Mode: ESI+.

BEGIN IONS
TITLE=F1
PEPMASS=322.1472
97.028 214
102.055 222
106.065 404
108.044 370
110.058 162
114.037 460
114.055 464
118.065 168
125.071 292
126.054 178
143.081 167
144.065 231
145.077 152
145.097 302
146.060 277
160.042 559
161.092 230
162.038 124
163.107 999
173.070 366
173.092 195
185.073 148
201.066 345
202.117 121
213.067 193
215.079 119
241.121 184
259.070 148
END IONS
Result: By mass alone: 173.092 C7H13N2O3+, 163.107 C6H15N2O3+, 161.092 C6H13N2O3+, 145.097 C6H13N2O2+, 144.065 C6H10NO3+, 125.071 C6H9N2O+, 118.065 C8H8N+, 114.055 C5H8NO2+, 108.044 C6H6NO+, 106.065 C7H8N+, 102.055 C4H8NO2+. No confident formula. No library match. tR 12 s.

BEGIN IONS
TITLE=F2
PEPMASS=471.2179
81.036 86
97.029 99 C5H5O2+
110.060 96 C6H8NO+
128.071 601 C6H10NO2+
130.086 185 C6H12NO2+
142.084 74
145.048 73 C6H9O4+
148.112 92 C10H14N+
176.107 98 C11H14NO+
179.027 80
180.101 105 C10H14NO2+
181.107 80 C7H17O5+
192.103 75
193.130 77
194.117 78 C11H16NO2+
212.128 86 C11H18NO3+
214.915 91
225.122 999
226.126 172
237.125 73
255.132 234
273.144 438 C12H21N2O5+
274.141 127
283.986 77
435.196 202 C18H31N2O10+
436.196 153
453.206 123 C18H33N2O11+
471.217 159 C18H35N2O12+ (precursor)
END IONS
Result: Composition C18H35N2O12+; not identified further. (p = 0.98). tR 20 s.

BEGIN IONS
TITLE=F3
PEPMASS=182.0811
77.033 86
84.959 55
85.027 52 C4H5O2+
91.054 999 C7H7+ benzyl/tropylium
92.058 134
93.045 73
93.059 55
94.039 117
95.028 53
95.049 654 C6H7O+ from *c1ccc(O)cc1
96.048 78
97.054 46
97.970 45
98.964 50
103.054 151 C8H7+
107.050 444 C7H7O+ hydroxybenzyl
108.051 89
109.064 103
111.008 46 C5H3O3+
119.049 430 C8H7O+
120.052 142
121.105 53
123.044 528 C7H7O2+
136.075 508 C8H10NO+ tyrosine immonium
141.064 45
147.043 64 C9H7O2+
148.042 53
148.974 46
END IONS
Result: [M+H]+ of C9H11NO3, probably Tyrosine, NC(Cc1ccc(O)cc1)C(=O)O. Likely class: Carboxylic acids and derivatives. (p = 0.84). tR 24 s.
Candidates for C9H11NO3 [M+H]+, with the chance of each: Tyrosine, NC(Cc1ccc(O)cc1)C(=O)O (0.84); other (0.16)

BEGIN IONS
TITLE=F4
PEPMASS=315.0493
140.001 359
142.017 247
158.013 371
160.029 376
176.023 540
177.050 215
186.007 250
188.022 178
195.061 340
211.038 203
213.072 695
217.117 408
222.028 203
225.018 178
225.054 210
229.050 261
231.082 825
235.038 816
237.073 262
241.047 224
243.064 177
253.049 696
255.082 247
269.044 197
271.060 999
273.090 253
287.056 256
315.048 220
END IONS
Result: Composition C16H11O7+; not identified further. This scan alone may not settle the call. Some main peaks are unassigned, so the spectrum may be mixed. tR 24 s.

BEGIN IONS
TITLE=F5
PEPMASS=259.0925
82.070 63
84.044 999 C4H6NO+
84.079 103
85.050 68
86.096 98 C5H12N+
94.040 55
95.025 98
102.054 231 C4H8NO2+
103.060 60
108.045 89
109.039 57 C5H5N2O+
111.078 58
112.049 213
122.061 150
126.070 92
129.064 104
130.050 863 C5H8NO3+
131.051 169
132.057 58
139.081 55
147.111 57
148.059 253
168.087 58
175.105 55
184.072 71
195.077 60
215.115 55
215.142 122
END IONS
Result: Best ion formula, uncertain: C10H15N2O6+. Likely class: Carboxylic acids and derivatives. (p = 0.84). tR 25 s.

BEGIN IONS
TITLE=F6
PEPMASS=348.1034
83.059 58
95.013 75 C5H3O2+
98.049 39
99.042 35
101.023 93 C4H5O3+
102.057 82
103.038 50 C4H7O3+
113.024 100 C5H5O3+
116.064 37
126.078 257
128.045 999 C4H6N3O2+
129.047 104
130.050 36
131.034 77 C5H7O4+
137.071 102 C7H9N2O+
141.018 174 C6H5O4+
148.062 39
154.059 48
160.033 40
172.072 774 C6H10N3O3+
173.074 75
173.981 32
213.085 52
245.019 37
267.009 42
348.102 85 C12H18N3O9+ (precursor)
END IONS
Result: Likely Cc1ncc([N+](=O)[O-])n1CCOC1OC(C(=O)O)C(O)C(O)C1O or a close isomer (C12H17N3O9, [M+H]+). Likely class: Organooxygen compounds. (p = 0.75). tR 27 s.
Candidates for C12H17N3O9 [M+H]+, with the chance of each: Cc1ncc([N+](=O)[O-])n1CCOC1OC(C(=O)O)C(O)C(O)C1O (0.75); other (0.25)

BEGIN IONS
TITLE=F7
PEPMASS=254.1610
98.060 107 C5H8NO+
122.097 31
125.071 220 C6H9N2O+
167.118 244 C9H15N2O+
194.128 56 C10H16N3O+
195.113 999 C10H15N2O2+
196.116 116
254.160 68 C11H20N5O2+ (precursor)
END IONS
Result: Tentatively Verpacamide A, NC(N)=NCCCC1NC(=O)C2CCCN2C1=O or a related isomer (C11H19N5O2, [M+H]+). Likely class: Carboxylic acids and derivatives. (p = 0.68). tR 30 s.
Candidates for C11H19N5O2 [M+H]+, with the chance of each: Verpacamide A, NC(N)=NCCCC1NC(=O)C2CCCN2C1=O (0.68); other (0.32)

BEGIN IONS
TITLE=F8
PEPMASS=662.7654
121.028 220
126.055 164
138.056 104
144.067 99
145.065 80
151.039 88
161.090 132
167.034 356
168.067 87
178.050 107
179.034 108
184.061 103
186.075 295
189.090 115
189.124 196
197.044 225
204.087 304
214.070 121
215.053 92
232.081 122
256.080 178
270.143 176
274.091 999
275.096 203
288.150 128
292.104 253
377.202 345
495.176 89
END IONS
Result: By mass alone: 126.055 C6H8NO2+. No confident formula. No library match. tR 33 s.

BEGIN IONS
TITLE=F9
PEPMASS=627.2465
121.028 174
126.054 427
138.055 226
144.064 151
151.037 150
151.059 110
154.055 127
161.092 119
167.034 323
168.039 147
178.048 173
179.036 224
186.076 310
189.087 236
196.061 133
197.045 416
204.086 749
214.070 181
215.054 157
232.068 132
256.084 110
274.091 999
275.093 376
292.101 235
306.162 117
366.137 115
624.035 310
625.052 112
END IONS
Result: By mass alone: 161.092 C6H13N2O3+, 138.055 C7H8NO2+. No confident formula. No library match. tR 37 s.

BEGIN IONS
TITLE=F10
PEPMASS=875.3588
126.056 240
127.036 76
138.054 284 C7H8NO2+
144.065 104 C6H10NO3+
167.034 92
168.066 224
186.075 289 C8H12NO4+
204.086 999 C8H14NO5+
205.089 217
214.069 139 C7H10N4O4+•
215.058 95
216.133 83 C9H18N3O3+
217.121 90 C14H17O2+
219.134 701 C9H19N2O4+
256.084 100 C14H12N2O3+•
274.092 754 C11H16NO7+
290.079 99
292.104 330
293.110 106
348.100 132
366.140 238
367.143 79
377.174 77 C24H25O4+
422.211 150
495.179 79
555.246 106
657.231 95 C20H41N4O20+
789.364 79
END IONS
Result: Best ion formula, uncertain: C34H59N4O22+. (p = 0.58). tR 40 s.

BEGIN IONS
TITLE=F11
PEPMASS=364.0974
85.029 119 C4H5O2+
110.070 540 C5H8N3+
111.076 140
113.023 152 C5H5O3+
120.080 167 C8H10N+
123.055 999 C6H7N2O+
126.033 249
131.038 241
133.037 124
136.079 165
141.017 350 C4H3N3O3+•
144.041 504 C4H6N3O3+
153.052 137 C6H7N3O2+•
158.058 137
166.063 109 C9H10O3+•
167.077 129
173.129 117
182.059 147
187.113 114
188.066 771 C6H10N3O4+
190.123 185
192.067 124
197.126 140
201.119 119
204.081 160
229.157 200
235.117 114
240.124 122
END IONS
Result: Ion C12H18N3O10+, likely [M+H]+ of C12H17N3O10; structure open. Likely class: Organooxygen compounds. This scan alone may not settle the call. (p = 0.90). tR 41 s.
Candidates for C12H17N3O10 [M+H]+, with the chance of each: O=C(O)C1OC(OCCn2c([N+](=O)[O-])cnc2CO)C(O)C(O)C1O (0.43); O=C(O)C1OC(OCc2ncc([N+](=O)[O-])n2CCO)C(O)C(O)C1O (in silico) (0.07); other (0.50)

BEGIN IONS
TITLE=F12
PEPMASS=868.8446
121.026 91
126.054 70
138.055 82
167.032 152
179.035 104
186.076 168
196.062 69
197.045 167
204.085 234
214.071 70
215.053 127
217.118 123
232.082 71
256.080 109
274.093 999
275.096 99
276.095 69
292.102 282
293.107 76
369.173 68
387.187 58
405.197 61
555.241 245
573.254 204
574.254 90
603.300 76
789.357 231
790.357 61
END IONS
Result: By mass alone: 138.055 C7H8NO2+, 126.054 C6H8NO2+. No confident formula. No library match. tR 42 s.

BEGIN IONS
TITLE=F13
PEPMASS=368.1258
106.063 675
107.064 201 C3H11N2S+
110.069 155
114.038 517 C5H8NS+
118.068 153 C5H12NS+
120.082 147
128.052 372 C6H10NS+
132.078 257
134.060 174 C8H8NO+
136.075 541 C8H10NO+
145.077 166
147.092 999 C9H11N2+
159.060 158
160.042 737 C6H10NO2S+
161.046 153
163.107 150 C6H15N2O3+
172.045 153
174.057 431 C7H12NO2S+
175.089 187 C7H15N2OS+
189.069 597
190.125 212
192.067 179
216.086 169 C9H14NO5+
227.117 300 C14H15N2O+
229.153 171
236.071 174
262.092 292
279.115 153 C14H19N2O2S+
END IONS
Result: Ion C16H22N3O5S+, likely [M+H]+ of C16H21N3O5S; structure open. Likely class: Carboxylic acids and derivatives. (p = 0.89). tR 48 s.
Candidates for C16H21N3O5S [M+H]+, with the chance of each: CC1(C)SC(C(NC(=O)C(N)c2ccccc2)C(=O)O)NC1C(=O)O (0.48); other (0.52)

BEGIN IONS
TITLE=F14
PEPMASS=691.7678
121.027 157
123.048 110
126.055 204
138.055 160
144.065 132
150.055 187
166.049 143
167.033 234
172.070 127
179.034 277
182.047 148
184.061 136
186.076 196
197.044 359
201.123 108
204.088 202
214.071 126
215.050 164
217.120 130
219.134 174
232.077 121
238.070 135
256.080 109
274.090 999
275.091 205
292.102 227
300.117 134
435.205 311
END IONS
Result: By mass alone: 144.065 C6H10NO3+, 138.055 C7H8NO2+, 126.055 C6H8NO2+. No confident formula. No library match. tR 49 s.

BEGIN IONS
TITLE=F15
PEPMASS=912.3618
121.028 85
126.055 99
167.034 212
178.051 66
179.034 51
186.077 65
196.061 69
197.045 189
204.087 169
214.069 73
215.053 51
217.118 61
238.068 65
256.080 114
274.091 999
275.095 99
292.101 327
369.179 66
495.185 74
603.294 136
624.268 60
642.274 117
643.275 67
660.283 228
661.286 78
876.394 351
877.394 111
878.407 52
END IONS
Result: By mass alone: 126.055 C6H8NO2+, 121.028 C7H5O2+. No confident formula. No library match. tR 52 s.

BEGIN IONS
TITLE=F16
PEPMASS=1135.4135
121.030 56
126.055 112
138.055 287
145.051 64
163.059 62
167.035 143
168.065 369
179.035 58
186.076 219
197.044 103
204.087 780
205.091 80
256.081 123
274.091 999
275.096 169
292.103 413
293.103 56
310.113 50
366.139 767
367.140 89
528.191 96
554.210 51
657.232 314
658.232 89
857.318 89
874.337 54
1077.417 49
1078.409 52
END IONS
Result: By mass alone: 138.055 C7H8NO2+, 126.055 C6H8NO2+. No confident formula. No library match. tR 53 s.

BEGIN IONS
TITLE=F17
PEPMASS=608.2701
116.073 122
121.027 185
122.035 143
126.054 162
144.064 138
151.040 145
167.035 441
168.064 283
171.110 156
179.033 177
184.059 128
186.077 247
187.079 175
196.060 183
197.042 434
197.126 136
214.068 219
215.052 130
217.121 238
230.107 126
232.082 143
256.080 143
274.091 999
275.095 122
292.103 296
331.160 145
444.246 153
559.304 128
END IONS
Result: By mass alone: 122.035 C5H4N3O+. No confident formula. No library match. tR 54 s.

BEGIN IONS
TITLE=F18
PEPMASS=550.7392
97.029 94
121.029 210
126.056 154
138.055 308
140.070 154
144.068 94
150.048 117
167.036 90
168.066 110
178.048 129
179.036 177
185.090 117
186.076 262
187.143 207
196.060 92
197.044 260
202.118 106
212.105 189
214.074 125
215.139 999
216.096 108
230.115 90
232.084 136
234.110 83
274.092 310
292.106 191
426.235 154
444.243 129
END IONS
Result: By mass alone: 138.055 C7H8NO2+, 97.029 C5H5O2+. No confident formula. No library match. tR 55 s.

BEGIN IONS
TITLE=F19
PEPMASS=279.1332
79.047 66
91.054 374 C7H7+
92.060 86
98.055 68
106.065 86 C7H8N+
110.070 99
115.054 70 C9H7+
116.071 202 C5H10NO2+
117.071 70
118.073 68
119.049 233 C8H7O+
128.046 66
133.024 95 C3H5N2O4+
136.076 999 C8H10NO+
137.078 191
143.072 68
145.067 66
151.126 70
155.088 66
156.106 79
175.082 88
185.043 68
187.107 73 C8H15N2O3+
200.106 108 C13H14NO+
223.000 79
249.052 75
267.222 75
272.026 68
END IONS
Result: Ion C14H19N2O4+, likely [M+H]+ of C14H18N2O4; structure open. Likely class: Carboxylic acids and derivatives. (p = 0.80). tR 56 s.

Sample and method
Source: Mus musculus
Mass spectrometer: impact
Study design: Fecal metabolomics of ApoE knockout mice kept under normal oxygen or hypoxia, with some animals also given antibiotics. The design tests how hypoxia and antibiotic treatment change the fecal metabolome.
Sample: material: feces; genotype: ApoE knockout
Dataset: ApoE-Knockout Mice Hypoxia Antibiotics
Keywords: Fecal, Mouse, Hypoxia
